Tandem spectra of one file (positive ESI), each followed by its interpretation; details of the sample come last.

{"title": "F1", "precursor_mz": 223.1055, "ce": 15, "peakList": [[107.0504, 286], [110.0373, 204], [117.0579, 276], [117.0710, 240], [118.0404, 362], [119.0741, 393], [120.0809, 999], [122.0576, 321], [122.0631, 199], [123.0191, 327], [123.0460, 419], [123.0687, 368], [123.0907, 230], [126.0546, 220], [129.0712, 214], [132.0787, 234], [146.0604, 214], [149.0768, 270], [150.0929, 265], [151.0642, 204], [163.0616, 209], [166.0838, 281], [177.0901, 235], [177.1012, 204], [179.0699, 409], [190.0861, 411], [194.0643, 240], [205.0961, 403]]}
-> Ion formula probably C11H15N2O3+. This spectrum alone may not be enough to confirm it. (p = 0.62). Retention 1.8 min.
Structure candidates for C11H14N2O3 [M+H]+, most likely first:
- Glycyl-phenylalanine, NCC(=O)NC(Cc1ccccc1)C(=O)O 0.50
- something else 0.50
Fragment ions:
- 107.0504: C7H7O+ (loss of C4H8N2O2)
- 117.0710: C9H9+ (loss of C2H6N2O3)
- 120.0809: C8H10N+ (loss of C3H5NO3)
- 123.0191: C5H3N2O2+ (loss of C6H12O)
- 123.0907: C7H11N2+ (loss of C4H4O3)
- 126.0546: C6H8NO2+ (loss of C5H7NO)
- 129.0712: C10H9+ (loss of CH6N2O3)
- 146.0604: C9H8NO+ (loss of C2H7NO2)
- 150.0929: C9H12NO+ (loss of C2H3NO2)
- 177.1012: C10H13N2O+ (loss of CH2O2)
- 179.0699: C10H11O3+ (loss of CH4N2)
- 205.0961: C11H13N2O2+ (loss of H2O)

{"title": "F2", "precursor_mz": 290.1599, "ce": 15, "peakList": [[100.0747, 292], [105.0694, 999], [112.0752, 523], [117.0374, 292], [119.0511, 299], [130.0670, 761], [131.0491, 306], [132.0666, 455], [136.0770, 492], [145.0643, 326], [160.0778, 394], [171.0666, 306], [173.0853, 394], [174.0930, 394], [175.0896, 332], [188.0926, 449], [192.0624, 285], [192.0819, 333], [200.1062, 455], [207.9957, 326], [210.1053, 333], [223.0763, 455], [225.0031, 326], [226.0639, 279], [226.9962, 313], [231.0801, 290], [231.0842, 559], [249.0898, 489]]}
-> Ion formula probably C13H24NO6+. A better scan would help confirm this. Retention 1.9 min.

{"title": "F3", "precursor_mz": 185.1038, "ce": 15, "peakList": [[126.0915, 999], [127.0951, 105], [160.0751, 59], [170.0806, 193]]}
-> Ion formula probably C7H13N4O2+. Retention 1.9 min.

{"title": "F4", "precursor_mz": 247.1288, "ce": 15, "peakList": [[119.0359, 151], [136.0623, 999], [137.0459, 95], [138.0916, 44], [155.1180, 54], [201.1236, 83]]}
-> Ion formula probably C10H19N2O5+. A better scan would help confirm this. (p = 0.69). Retention 1.8 min.
Fragment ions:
- 137.0459: C4H9O5+ (loss of C6H10N2)
- 138.0916: C8H12NO+ (loss of C2H7NO4)
- 155.1180: C8H15N2O+ (loss of C2H4O4)
- 201.1236: C9H17N2O3+ (loss of CH2O2)

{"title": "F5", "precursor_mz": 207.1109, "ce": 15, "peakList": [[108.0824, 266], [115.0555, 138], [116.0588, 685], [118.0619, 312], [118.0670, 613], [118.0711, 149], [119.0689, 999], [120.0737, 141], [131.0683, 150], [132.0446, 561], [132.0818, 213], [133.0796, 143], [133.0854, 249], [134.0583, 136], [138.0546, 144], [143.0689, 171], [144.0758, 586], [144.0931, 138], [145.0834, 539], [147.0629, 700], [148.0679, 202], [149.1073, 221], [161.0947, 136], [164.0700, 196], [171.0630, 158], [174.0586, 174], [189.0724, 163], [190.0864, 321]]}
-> Not annotated. Retention 2.0 min.

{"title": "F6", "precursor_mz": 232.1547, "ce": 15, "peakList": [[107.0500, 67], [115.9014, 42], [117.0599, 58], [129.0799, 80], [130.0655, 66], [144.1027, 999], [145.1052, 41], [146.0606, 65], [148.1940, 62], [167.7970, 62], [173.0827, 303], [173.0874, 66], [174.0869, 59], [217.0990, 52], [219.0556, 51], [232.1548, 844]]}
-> Ion formula probably C11H22NO4+. (p = 0.87). Retention 1.8 min.
Fragment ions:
- 107.0500: C7H7O+ (loss of C4H15NO3)
- 130.0655: C9H8N+ (loss of C2H14O4)
- 144.1027: C7H14NO2+ (loss of C4H8O2)
- 232.1548: C11H22NO4+ precursor

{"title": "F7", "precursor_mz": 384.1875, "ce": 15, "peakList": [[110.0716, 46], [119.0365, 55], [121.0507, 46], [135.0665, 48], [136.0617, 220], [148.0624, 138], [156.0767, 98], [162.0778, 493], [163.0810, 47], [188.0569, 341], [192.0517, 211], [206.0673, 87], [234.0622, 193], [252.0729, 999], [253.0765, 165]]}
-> Unassigned. Retention 1.8 min.

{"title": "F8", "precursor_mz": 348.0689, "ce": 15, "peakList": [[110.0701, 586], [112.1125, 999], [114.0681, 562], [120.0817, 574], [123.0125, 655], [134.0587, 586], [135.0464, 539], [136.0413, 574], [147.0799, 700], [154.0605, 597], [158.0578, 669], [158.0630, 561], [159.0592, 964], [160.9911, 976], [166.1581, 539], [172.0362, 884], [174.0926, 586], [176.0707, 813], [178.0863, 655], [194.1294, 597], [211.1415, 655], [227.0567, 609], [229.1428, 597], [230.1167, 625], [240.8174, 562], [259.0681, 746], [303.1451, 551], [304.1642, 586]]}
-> Ion formula probably C14H15NNaO8+. A better scan would help confirm this. Much of the strong signal is not assigned to this ion. Retention 1.9 min.

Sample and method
Instrument: Waters SYNAPT G2-S
